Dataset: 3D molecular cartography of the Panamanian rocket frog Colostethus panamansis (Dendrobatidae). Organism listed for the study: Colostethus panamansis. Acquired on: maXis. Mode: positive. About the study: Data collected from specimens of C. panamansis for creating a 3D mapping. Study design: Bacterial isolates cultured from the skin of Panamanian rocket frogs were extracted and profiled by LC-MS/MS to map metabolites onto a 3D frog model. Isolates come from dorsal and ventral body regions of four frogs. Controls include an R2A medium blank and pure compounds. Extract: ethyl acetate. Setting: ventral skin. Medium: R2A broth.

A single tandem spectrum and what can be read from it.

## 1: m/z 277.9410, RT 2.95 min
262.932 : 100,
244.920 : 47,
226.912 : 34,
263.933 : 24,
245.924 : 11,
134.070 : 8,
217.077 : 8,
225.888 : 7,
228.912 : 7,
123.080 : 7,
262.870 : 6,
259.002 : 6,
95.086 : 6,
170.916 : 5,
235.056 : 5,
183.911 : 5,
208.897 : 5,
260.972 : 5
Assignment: Likely inorganic or metal-containing ion. This scan alone may not settle the call. (p = 0.71)
